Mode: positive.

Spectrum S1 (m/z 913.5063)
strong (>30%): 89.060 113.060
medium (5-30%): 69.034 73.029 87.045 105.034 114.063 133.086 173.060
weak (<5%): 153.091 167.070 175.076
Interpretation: Low-mass fragments fit 89.060 C4H9O2+, 87.045 C4H7O2+, 73.029 C3H5O2+. Often a marker: 89.060 (polyethylene glycol unit); isomers are possible. Observed at 1066 s.

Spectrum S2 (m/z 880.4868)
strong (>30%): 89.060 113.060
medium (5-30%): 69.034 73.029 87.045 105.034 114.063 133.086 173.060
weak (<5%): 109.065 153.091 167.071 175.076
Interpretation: Low-mass fragments fit 89.060 C4H9O2+, 87.045 C4H7O2+, 73.029 C3H5O2+. Often a marker: 89.060 (polyethylene glycol unit); isomers are possible. Observed at 1066 s.

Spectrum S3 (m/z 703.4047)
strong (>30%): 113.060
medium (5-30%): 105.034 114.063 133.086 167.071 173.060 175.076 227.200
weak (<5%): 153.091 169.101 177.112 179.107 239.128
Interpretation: Ranked ion formulas (unconfirmed): C39H59O11+ (92% of fragment height). Observed at 1067 s.

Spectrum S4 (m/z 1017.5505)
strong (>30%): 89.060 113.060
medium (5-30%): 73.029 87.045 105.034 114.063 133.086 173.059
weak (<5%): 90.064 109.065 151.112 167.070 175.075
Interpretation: Low-mass fragments fit 89.060 C4H9O2+, 87.045 C4H7O2+, 73.029 C3H5O2+. Often a marker: 89.060 (polyethylene glycol unit); isomers are possible. Observed at 1067 s.

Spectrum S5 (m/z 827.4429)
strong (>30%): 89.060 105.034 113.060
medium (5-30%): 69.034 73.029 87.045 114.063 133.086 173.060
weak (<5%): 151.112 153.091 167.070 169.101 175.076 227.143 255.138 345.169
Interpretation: Low-mass fragments fit 89.060 C4H9O2+, 87.045 C4H7O2+, 73.029 C3H5O2+. Often a marker: 89.060 (polyethylene glycol unit); isomers are possible. Observed at 1068 s.

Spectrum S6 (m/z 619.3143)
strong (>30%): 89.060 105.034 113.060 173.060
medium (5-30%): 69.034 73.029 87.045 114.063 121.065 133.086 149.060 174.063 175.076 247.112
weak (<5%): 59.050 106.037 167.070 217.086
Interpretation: Low-mass fragments fit 89.060 C4H9O2+, 87.045 C4H7O2+, 73.029 C3H5O2+. Often a marker: 89.060 (polyethylene glycol unit); isomers are possible. Observed at 1069 s.

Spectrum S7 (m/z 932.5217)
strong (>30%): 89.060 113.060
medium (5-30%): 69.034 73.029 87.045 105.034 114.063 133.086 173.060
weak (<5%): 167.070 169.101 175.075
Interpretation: Low-mass fragments fit 89.060 C4H9O2+, 87.045 C4H7O2+, 73.029 C3H5O2+. Often a marker: 89.060 (polyethylene glycol unit); isomers are possible. Observed at 1069 s.

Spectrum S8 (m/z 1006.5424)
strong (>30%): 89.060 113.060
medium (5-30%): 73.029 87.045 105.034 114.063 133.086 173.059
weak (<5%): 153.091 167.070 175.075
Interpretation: Low-mass fragments fit 89.060 C4H9O2+, 87.045 C4H7O2+, 73.029 C3H5O2+. Often a marker: 89.060 (polyethylene glycol unit); isomers are possible. Observed at 1070 s.

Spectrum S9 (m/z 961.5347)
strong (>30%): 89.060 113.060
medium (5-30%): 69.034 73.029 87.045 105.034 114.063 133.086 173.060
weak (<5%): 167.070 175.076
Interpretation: Low-mass fragments fit 89.060 C4H9O2+, 87.045 C4H7O2+, 73.029 C3H5O2+. Often a marker: 89.060 (polyethylene glycol unit); isomers are possible. Observed at 1071 s.

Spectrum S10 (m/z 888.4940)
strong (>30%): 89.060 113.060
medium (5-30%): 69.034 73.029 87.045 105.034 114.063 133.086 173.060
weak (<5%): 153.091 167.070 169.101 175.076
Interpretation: Low-mass fragments fit 89.060 C4H9O2+, 87.045 C4H7O2+, 73.029 C3H5O2+. Often a marker: 89.060 (polyethylene glycol unit); isomers are possible. Observed at 1071 s.

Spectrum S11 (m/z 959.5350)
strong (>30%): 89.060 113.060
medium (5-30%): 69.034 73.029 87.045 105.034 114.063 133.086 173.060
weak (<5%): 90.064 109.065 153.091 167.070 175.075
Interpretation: Low-mass fragments fit 89.060 C4H9O2+, 87.045 C4H7O2+, 73.029 C3H5O2+. Often a marker: 89.060 (polyethylene glycol unit); isomers are possible. Observed at 1072 s.

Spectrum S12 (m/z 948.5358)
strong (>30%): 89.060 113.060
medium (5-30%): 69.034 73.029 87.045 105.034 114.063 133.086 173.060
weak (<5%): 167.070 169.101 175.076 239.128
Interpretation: Low-mass fragments fit 89.060 C4H9O2+, 87.045 C4H7O2+, 73.029 C3H5O2+. Often a marker: 89.060 (polyethylene glycol unit); isomers are possible. Observed at 1072 s.

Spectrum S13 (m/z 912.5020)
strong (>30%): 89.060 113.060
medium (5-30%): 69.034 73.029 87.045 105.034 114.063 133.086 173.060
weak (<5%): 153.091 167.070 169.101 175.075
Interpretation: Low-mass fragments fit 89.060 C4H9O2+, 87.045 C4H7O2+, 73.029 C3H5O2+. Often a marker: 89.060 (polyethylene glycol unit); isomers are possible. Observed at 1072 s.

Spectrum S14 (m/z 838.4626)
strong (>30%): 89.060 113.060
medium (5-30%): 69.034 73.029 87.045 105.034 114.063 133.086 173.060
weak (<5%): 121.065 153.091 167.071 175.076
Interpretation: Low-mass fragments fit 89.060 C4H9O2+, 87.045 C4H7O2+, 73.029 C3H5O2+. Often a marker: 89.060 (polyethylene glycol unit); isomers are possible. Observed at 1072 s.

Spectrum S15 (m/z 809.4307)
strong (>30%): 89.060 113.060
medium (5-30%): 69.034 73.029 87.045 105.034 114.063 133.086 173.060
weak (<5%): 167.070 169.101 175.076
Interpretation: Low-mass fragments fit 89.060 C4H9O2+, 87.045 C4H7O2+, 73.029 C3H5O2+. Often a marker: 89.060 (polyethylene glycol unit); isomers are possible. Observed at 1073 s.

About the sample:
Species: Theonella swinhoei
Instrument: Q Exactive
Strain: yellow chemotype
Dataset: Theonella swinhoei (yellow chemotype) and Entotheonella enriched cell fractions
